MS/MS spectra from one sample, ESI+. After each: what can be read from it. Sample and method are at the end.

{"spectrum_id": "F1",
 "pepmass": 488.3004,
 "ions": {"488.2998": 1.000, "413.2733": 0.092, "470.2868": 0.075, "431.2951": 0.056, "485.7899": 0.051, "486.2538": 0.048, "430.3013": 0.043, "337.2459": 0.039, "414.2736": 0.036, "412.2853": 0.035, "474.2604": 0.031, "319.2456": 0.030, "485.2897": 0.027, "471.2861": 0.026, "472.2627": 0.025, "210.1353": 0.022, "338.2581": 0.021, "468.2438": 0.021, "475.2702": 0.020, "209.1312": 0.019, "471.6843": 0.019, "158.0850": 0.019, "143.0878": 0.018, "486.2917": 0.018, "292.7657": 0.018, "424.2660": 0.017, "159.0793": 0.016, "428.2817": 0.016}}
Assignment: [M+Na]+ of C26H43NO6; a weak lead is glycocholic acid, CC(CCC(=O)NCC(=O)O)C1CCC2C3C(O)CC4CC(O)CCC4(C)C3CC(O)C12C or something close to it. RT 340 s.

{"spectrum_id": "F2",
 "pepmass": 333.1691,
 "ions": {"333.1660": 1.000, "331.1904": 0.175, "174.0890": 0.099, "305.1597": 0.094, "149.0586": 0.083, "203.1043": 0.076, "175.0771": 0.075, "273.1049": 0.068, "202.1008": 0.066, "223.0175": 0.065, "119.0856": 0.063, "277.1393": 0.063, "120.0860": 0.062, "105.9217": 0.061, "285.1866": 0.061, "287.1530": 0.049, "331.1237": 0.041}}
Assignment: Tentative composition C17H26NaO5+. A better scan would help confirm this. RT 342 s.

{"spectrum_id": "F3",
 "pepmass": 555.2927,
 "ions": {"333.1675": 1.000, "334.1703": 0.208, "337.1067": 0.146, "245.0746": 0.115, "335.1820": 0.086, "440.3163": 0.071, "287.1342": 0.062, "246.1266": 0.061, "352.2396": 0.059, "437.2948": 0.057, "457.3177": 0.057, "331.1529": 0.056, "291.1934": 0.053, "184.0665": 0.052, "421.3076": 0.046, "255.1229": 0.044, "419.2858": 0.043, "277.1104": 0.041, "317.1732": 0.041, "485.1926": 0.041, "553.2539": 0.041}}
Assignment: Tentative composition C30H44NaO8+. Estimated probability 0.63. RT 362 s.
Annotated peaks: 291.1934 C16H28NaO3+; 335.1820 C17H28NaO5+; 337.1067 C18H18NaO5+

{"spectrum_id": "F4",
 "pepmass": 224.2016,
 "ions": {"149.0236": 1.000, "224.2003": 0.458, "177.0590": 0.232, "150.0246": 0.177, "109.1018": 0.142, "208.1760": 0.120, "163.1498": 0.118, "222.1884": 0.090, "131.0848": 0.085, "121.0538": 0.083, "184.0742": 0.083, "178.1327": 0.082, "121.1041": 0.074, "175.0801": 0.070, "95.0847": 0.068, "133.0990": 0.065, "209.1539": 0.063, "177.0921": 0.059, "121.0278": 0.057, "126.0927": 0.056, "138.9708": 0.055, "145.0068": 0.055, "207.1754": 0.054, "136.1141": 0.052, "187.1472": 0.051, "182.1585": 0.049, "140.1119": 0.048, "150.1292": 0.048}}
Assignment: By mass alone: 163.1498 C12H19+, 126.0927 C7H12NO+, 109.1018 C8H13+. No confident formula. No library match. RT 364 s.

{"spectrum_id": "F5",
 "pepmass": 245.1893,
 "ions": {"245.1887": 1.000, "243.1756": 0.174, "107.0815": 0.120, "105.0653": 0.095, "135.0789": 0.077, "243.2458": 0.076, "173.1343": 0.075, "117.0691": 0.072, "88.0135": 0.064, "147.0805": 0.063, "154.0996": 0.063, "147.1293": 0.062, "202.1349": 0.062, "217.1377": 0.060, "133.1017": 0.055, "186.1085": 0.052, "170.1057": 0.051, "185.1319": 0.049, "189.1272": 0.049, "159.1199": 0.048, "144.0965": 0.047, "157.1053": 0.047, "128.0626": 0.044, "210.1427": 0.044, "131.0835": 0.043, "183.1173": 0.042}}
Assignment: Composition C17H25O+; not identified further. RT 504 s.

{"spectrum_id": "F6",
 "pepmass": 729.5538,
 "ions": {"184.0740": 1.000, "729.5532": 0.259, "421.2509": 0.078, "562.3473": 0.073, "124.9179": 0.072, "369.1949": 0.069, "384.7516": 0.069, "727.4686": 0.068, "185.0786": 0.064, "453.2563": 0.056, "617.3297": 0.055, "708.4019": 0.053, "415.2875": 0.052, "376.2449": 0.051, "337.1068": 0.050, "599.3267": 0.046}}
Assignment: A weak lead: LPC 32:4, C40H74NO7P, [M+NH4]+. Estimated probability 0.53. RT 550 s.
Annotated peaks: 184.0740 C5H15NO4P+; 729.5532 precursor

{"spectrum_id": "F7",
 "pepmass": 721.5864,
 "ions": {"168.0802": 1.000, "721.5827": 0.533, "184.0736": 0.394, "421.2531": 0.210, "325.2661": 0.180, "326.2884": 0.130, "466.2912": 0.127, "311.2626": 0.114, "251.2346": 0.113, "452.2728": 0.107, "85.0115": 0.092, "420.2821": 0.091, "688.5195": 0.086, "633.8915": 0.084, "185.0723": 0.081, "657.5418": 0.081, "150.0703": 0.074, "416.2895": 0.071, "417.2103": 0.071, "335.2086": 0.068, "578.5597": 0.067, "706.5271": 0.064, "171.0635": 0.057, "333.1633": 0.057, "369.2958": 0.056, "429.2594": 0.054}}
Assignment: Tentative composition C39H82N2O7P+. Estimated probability 0.58. RT 561 s.
Annotated peaks: 168.0802 C12H10N+; 184.0736 C5H15NO4P+; 466.2912 C22H45NO7P+; 721.5827 precursor

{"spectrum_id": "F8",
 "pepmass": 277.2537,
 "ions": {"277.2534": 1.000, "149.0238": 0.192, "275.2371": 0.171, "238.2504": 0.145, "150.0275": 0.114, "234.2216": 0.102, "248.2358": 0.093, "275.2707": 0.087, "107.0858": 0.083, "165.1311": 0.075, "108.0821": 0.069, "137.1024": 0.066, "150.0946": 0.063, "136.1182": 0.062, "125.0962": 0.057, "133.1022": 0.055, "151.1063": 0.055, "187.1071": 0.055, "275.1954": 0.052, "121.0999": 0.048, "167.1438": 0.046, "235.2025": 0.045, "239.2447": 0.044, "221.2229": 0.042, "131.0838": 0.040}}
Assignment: Tentative composition C19H33O+. A better scan would help confirm this. RT 587 s.

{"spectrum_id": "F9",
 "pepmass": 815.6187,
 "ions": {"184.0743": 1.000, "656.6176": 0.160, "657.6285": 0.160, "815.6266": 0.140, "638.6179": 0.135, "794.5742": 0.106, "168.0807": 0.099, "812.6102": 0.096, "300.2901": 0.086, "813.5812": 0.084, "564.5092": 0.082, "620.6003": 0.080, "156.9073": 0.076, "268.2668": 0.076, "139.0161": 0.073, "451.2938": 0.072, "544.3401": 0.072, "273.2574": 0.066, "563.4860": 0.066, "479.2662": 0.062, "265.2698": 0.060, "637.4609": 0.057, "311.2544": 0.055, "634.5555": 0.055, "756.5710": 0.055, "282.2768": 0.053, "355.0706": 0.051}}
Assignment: Tentative composition C43H89N2NaO8P+. This ion alone may not settle the call. Estimated probability 0.80. RT 597 s.
Annotated peaks: 168.0807 C12H10N+; 300.2901 C18H38NO2+; 311.2544 C17H36NaO3+; 544.3401 C26H52NNaO7P+; 637.4609 C32H66N2O8P+; 656.6176 C40H82NO5+; 815.6266 precursor

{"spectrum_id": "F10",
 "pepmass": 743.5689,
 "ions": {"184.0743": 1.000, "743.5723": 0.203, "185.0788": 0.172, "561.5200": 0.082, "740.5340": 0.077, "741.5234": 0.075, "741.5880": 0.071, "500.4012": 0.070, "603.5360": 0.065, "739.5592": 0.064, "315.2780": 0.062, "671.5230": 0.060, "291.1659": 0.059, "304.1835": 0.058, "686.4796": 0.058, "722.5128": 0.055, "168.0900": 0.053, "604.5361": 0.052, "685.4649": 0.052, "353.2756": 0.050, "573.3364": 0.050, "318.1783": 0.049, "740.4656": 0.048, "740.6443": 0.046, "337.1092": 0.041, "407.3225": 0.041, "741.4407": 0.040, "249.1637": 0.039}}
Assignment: A weak lead: SM 36:3;O3, C41H79N2O7P, [M+H]+. Estimated probability 0.65. RT 637 s.
Annotated peaks: 184.0743 C5H15NO4P+; 743.5723 precursor

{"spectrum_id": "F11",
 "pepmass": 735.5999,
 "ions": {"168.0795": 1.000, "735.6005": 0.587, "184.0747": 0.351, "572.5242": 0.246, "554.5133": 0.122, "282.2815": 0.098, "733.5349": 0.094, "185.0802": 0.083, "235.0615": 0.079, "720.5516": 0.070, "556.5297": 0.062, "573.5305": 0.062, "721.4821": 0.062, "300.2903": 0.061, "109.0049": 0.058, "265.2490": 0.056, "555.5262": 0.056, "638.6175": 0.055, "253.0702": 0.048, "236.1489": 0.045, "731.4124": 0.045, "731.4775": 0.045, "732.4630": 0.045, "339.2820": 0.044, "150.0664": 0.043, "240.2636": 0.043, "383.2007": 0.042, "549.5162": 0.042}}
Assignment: A weak lead: PC O-32:1, C40H80NO7P, [M+NH4]+. Estimated probability 0.58. RT 649 s.
Annotated peaks: 109.0049 C2H6O3P+; 168.0795 C5H15NO3P+; 282.2815 C18H36NO+; 300.2903 C18H38NO2+; 549.5162 C31H70N2O3P+; 554.5133 C34H68NO4+; 556.5297 C34H70NO4+; 735.6005 precursor

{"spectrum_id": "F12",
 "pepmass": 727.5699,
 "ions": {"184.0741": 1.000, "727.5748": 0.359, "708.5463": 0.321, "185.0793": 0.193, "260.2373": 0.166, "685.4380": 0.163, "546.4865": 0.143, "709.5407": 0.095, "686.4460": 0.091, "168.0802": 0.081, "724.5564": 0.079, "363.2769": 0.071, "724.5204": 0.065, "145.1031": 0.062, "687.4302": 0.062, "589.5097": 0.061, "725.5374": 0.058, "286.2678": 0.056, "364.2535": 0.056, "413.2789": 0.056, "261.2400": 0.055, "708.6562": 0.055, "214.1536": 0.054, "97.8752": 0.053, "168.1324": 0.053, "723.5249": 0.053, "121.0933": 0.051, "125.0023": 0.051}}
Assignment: Tentative composition C41H80N2O6P+. Estimated probability 0.58. RT 653 s.
Annotated peaks: 168.0802 C12H10N+; 184.0741 C5H15NO4P+; 260.2373 C18H30N+; 727.5748 precursor

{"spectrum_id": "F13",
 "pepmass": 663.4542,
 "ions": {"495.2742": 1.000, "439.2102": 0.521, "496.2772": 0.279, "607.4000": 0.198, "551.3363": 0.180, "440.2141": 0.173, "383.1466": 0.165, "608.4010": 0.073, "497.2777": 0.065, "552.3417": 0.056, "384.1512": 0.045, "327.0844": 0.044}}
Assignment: Composition C42H64O4P+; not identified further. A better scan would help confirm this. Some main peaks are unassigned, so the spectrum may be mixed. RT 766 s.

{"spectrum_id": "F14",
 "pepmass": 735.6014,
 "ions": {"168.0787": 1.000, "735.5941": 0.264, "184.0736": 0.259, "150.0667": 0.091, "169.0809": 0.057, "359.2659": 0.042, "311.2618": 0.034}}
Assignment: Probably SM 35:0;O3, C40H83N2O7P, as [M+H]+. Estimated probability 0.80. RT 853 s.
Annotated peaks: 168.0787 C5H15NO3P+; 184.0736 C5H15NO4P+; 735.5941 precursor

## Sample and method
Organism: Tunicata
MS platform: Bruker Maxis qTOF
Preparation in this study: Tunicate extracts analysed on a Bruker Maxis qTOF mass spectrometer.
Setting: South Africa marine collection
Method: Bruker Maxis qTOF
Material: tunicate extract
Dataset: South African Tunicate Collection
MassIVE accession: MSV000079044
